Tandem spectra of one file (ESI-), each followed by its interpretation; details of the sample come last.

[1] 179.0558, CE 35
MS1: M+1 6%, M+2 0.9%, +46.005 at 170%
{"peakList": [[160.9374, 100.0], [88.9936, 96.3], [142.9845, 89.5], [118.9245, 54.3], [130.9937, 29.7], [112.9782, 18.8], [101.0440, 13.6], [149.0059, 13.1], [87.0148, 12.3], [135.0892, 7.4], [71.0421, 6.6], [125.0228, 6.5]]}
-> Ion formula probably C6H11O6-. A better scan would help confirm this. Much of the strong signal is not assigned to this ion. Observed at 22.9 min.

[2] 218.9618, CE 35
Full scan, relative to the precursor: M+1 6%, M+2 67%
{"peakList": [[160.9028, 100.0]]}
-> Ion formula probably C8H5Cl2O3-. A better scan would help confirm this. Much of the strong signal is not assigned to this ion. Observed at 22.9 min.

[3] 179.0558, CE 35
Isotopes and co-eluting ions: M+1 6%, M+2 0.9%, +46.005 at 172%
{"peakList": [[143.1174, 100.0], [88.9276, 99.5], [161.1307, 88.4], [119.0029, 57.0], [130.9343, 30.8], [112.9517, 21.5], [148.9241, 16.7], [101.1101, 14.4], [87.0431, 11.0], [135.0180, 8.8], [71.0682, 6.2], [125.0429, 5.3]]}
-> Ion formula probably C6H11O6-. A better scan would help confirm this. Much of the strong signal is not assigned to this ion. Observed at 23.0 min.

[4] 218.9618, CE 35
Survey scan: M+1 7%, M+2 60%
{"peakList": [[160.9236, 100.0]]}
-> Composition C8H5Cl2O3-; not identified further. A better scan would help confirm this. Much of the strong signal is not assigned to this ion. Observed at 23.0 min.

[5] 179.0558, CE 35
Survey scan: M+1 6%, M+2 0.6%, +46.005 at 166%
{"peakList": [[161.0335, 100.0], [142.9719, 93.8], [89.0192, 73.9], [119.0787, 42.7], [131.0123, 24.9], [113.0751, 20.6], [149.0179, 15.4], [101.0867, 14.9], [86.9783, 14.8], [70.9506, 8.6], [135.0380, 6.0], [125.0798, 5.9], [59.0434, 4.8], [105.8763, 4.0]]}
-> Ion formula probably C6H11O6-. A better scan would help confirm this. Much of the strong signal is not assigned to this ion. Observed at 23.0 min.

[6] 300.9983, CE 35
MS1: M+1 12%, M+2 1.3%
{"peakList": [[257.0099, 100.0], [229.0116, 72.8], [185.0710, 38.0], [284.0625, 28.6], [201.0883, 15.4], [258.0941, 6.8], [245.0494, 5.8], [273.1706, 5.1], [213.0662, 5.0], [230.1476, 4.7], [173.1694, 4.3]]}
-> Tentatively Ellagic acid, O=c1oc2c(O)c(O)cc3c(=O)oc4c(O)c(O)cc1c4c23 (C14H6O8, [M-H]-). Observed at 23.0 min.

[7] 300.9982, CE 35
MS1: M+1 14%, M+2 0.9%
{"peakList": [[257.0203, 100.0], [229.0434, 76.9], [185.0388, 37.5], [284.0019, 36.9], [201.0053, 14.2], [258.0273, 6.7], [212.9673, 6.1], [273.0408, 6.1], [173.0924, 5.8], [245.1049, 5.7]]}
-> Composition C14H5O8-; not identified further. A better scan would help confirm this. Much of the strong signal is not assigned to this ion. Observed at 23.0 min.

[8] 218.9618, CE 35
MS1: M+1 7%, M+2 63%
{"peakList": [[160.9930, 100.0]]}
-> Ion formula probably C8H5Cl2O3-. A better scan would help confirm this. Much of the strong signal is not assigned to this ion. Observed at 23.0 min.

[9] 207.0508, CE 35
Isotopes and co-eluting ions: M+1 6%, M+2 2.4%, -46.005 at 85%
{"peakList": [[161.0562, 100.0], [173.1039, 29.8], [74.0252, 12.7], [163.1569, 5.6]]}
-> Ion formula probably C7H11O7-. Another ion of the same compound would help confirm this. Much of the strong signal is not assigned to this ion. Observed at 23.0 min.

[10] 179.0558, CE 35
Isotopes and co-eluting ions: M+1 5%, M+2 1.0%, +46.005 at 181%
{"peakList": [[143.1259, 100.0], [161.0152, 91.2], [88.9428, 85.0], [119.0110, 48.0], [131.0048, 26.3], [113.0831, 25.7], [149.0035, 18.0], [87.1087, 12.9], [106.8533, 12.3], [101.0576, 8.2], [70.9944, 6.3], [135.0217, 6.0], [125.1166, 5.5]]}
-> Ion formula probably C6H11O6-. A better scan would help confirm this. Much of the strong signal is not assigned to this ion. Observed at 22.9 min.

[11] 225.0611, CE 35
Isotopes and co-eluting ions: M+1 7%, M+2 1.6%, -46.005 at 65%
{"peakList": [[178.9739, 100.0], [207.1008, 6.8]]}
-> Ion formula probably C7H13O8-. Another ion of the same compound would help confirm this. Much of the strong signal is not assigned to this ion. Observed at 22.9 min.

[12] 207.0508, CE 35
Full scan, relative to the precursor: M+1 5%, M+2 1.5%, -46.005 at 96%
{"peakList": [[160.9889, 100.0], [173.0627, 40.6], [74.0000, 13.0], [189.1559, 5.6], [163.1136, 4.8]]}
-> Ion formula probably C7H11O7-. Another ion of the same compound would help confirm this. Much of the strong signal is not assigned to this ion. Observed at 22.9 min.

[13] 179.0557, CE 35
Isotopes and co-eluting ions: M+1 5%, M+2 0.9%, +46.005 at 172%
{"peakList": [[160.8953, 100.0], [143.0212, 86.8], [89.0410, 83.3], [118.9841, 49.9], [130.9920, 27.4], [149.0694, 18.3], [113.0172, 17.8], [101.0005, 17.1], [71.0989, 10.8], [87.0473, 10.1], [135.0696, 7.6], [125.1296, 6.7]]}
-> Ion formula probably C6H11O6-. A better scan would help confirm this. Much of the strong signal is not assigned to this ion. Observed at 23.1 min.

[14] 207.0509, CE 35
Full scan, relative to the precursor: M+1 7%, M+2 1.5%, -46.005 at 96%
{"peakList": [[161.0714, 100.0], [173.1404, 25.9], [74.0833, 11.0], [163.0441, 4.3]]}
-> Ion formula probably C7H11O7-. Another ion of the same compound would help confirm this. Much of the strong signal is not assigned to this ion. Observed at 22.9 min.

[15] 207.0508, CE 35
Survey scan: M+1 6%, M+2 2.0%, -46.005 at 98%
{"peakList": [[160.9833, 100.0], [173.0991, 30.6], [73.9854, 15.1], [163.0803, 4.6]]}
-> Ion formula probably C7H11O7-. Another ion of the same compound would help confirm this. Much of the strong signal is not assigned to this ion. Observed at 23.0 min.

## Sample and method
Listed for the study as a whole: Jatropha curcas, blank sample
Acquired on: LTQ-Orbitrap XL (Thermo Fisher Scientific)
Sample: isolate: KDRI2022_SE15_JC0003; tissue: fruit; organism: Jatropha curcas; dev stage: stage 3
Title: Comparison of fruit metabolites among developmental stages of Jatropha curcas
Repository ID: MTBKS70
